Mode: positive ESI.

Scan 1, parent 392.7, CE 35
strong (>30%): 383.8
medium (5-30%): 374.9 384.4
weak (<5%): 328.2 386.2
Likely inorganic or metal-containing ion. Estimated probability 0.65. Retention time: 8.6 min.

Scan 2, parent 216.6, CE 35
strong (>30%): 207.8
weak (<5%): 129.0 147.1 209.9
Likely inorganic or metal-containing ion. Estimated probability 0.65. Retention time: 9.6 min.

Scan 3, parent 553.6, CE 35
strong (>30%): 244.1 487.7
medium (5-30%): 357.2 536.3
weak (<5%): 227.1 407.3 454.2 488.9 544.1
Likely multiply charged ion. Another ion of the same compound would help confirm this. Estimated probability 0.90. The spectrum may be mixed. Retention time: 34.6 min.

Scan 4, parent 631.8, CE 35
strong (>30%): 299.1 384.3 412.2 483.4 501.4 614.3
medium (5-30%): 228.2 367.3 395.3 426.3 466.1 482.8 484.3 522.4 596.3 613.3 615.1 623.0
Likely multiply charged ion. Another ion of the same compound would help confirm this. Estimated probability 0.90. The spectrum may be mixed. Retention time: 38.0 min.

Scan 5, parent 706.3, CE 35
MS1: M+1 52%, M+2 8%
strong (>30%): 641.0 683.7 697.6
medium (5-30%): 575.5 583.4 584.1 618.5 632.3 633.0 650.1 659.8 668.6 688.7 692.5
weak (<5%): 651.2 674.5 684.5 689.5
Likely multiply charged ion. Another ion of the same compound would help confirm this. Estimated probability 0.90. Retention time: 46.2 min.

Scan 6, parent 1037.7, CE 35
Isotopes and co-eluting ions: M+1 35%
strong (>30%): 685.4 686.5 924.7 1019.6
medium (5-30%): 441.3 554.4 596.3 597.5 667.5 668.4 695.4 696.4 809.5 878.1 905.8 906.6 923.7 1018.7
Ion formula probably C53H94N7O13+. What was isolated is the M+1 isotope of that ion. Estimated probability 0.72. Retention time: 104.3 min.

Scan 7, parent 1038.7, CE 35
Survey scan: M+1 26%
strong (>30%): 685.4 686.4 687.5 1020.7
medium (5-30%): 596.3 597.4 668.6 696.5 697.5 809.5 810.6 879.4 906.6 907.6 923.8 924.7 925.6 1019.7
Ion formula probably C53H94N7O13+. What was isolated is the M+2 isotope of that ion. Estimated probability 0.64. Retention time: 104.5 min.

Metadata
Listed for the study as a whole: food metagenome, blank sample
Acquired on: LTQ-FT (Thermo Fisher Scientific)
This injection: organism: food metagenome; food: Natto
Data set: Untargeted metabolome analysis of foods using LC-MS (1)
